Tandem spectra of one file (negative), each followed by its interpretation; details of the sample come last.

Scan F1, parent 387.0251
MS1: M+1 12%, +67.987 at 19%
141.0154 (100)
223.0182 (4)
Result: Reads as salt cluster ion (C10H15O10Na4-). Estimated probability 0.79. tR 757 s. Energy setting: 30.

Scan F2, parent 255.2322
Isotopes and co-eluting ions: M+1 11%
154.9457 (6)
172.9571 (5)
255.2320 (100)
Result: Ion formula probably C16H31O2-. tR 766 s. Energy setting: 30.

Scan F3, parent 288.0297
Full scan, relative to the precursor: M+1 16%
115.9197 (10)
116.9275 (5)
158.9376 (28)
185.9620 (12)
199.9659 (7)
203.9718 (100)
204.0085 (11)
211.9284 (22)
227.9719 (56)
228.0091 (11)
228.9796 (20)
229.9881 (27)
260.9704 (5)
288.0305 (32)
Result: Likely inorganic or metal-containing ion. Estimated probability 0.80. tR 758 s. Energy setting: 30.

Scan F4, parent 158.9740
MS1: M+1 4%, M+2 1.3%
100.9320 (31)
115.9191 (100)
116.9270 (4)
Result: Likely inorganic or metal-containing ion. Estimated probability 0.80. tR 771 s. Energy setting: 30.

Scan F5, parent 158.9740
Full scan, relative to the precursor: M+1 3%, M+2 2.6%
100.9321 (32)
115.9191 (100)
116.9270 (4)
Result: Likely inorganic or metal-containing ion. Estimated probability 0.80. tR 769 s. Energy setting: 30.

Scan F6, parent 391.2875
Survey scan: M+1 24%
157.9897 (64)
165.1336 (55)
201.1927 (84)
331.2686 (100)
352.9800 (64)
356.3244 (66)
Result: Ion formula probably C21H43O4S-. This scan alone may not settle the call. Much of the strong signal is not assigned to this ion. tR 770 s. Energy setting: 30.

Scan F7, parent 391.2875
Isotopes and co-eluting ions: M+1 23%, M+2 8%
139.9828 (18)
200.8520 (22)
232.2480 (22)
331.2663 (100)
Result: Ion formula probably C21H43O4S-. This scan alone may not settle the call. Estimated probability 0.75. tR 762 s. Energy setting: 30.
Possible structures for C21H44O4S [M-H]- (probability): 14% 3-octadecylsulfonylpropane-1,2-diol, CCCCCCCCCCCCCCCCCCS(=O)(=O)CC(O)CO | 86% something else
Fragment ions: 331.2663 = C19H39O2S- (loss of C2H4O2)

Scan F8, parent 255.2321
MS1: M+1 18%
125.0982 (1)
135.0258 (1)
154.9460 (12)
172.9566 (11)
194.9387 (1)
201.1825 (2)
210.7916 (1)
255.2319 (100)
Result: Ion formula probably C16H31O2-. tR 771 s. Energy setting: 30.

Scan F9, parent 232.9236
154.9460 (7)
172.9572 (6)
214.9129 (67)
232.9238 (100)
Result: Likely inorganic or metal-containing ion. Estimated probability 0.80. tR 771 s. Energy setting: 30.

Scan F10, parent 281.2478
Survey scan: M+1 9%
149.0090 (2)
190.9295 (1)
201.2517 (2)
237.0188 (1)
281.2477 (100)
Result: Composition C18H33O2-; not identified further. tR 766 s. Energy setting: 30.

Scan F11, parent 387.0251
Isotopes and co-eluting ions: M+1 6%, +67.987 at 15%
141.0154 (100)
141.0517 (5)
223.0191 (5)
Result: Reads as salt cluster ion (C10H15O10Na4-). Estimated probability 0.79. tR 765 s. Energy setting: 30.

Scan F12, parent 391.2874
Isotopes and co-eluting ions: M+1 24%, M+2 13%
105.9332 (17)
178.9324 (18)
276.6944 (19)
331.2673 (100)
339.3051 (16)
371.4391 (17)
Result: Ion formula probably C21H43O4S-. This scan alone may not settle the call. tR 758 s. Energy setting: 30.

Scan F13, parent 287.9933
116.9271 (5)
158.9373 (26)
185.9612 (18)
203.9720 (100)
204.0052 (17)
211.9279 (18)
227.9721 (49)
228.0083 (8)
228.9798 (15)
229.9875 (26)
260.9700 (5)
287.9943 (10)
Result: Likely inorganic or metal-containing ion. Estimated probability 0.80. The spectrum may be mixed. tR 758 s. Energy setting: 30.

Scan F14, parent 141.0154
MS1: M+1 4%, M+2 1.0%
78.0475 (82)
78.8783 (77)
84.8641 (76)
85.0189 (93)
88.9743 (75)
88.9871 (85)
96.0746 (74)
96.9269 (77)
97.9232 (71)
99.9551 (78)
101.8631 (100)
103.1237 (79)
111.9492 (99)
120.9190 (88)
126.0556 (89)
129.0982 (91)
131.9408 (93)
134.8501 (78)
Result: Likely inorganic or metal-containing ion. Estimated probability 0.65. tR 767 s. Energy setting: 30.

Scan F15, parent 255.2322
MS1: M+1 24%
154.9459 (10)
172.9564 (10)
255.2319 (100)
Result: Ion formula probably C16H31O2-. tR 768 s. Energy setting: 30.

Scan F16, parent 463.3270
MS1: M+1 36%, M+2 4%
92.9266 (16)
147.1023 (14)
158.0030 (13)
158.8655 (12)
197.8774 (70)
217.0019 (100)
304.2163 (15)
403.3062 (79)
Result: Ion formula probably C24H47O8-. This scan alone may not settle the call. Much of the strong signal is not assigned to this ion. tR 760 s. Energy setting: 30.

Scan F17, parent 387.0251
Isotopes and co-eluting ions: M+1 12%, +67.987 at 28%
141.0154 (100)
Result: Reads as salt cluster ion (C10H15O10Na4-). Estimated probability 0.79. tR 760 s. Energy setting: 30.

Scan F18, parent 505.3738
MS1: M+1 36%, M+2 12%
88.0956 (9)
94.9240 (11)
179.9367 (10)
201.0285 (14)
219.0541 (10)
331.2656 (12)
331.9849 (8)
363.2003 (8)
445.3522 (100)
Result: Ion formula probably C27H53O8-. This scan alone may not settle the call. Estimated probability 0.86. tR 759 s. Energy setting: 30.
Fragment ions: 445.3522 = C25H49O6- (loss of C2H4O2) | 363.2003 = C17H31O8-

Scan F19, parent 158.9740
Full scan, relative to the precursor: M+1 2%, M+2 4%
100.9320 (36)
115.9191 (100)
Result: Likely inorganic or metal-containing ion. Estimated probability 0.80. tR 759 s. Energy setting: 30.

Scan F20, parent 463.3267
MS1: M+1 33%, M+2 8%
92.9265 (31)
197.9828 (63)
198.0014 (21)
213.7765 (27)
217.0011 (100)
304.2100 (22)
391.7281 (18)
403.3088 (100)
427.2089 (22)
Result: Ion formula probably C24H47O8-. This scan alone may not settle the call. tR 757 s. Energy setting: 30.

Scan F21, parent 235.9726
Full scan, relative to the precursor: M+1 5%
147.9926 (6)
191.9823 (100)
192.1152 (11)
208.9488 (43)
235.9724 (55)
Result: Likely inorganic or metal-containing ion. Estimated probability 0.80. tR 759 s. Energy setting: 30.

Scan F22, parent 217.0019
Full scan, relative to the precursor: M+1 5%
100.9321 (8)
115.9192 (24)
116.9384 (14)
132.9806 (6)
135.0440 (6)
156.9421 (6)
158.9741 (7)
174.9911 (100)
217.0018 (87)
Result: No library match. Candidate ion formulas, none certain: C6H6N2O5P-, score 0.09. Mass differences fit C2H2O to 174.9911. tR 760 s. Energy setting: 30.

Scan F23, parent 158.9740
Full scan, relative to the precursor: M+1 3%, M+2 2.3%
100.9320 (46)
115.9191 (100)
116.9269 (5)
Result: Likely inorganic or metal-containing ion. Estimated probability 0.80. tR 761 s. Energy setting: 30.

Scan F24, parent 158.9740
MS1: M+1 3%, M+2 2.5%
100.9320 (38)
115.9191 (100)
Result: Likely inorganic or metal-containing ion. Estimated probability 0.80. tR 766 s. Energy setting: 30.

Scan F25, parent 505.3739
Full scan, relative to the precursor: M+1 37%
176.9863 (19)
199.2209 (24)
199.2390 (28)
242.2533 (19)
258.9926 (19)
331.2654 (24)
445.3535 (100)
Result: Ion formula probably C27H53O8-. Much of the strong signal is not assigned to this ion. tR 762 s. Energy setting: 30.

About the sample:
Source: Homo sapiens
Instrument: Thermo Q Exactive Plus Orbitrap
Time: time point 17
Method: CSH, negative mode
Material: jejunum lumen supernatant
This injection: factor: Time point 17
Project: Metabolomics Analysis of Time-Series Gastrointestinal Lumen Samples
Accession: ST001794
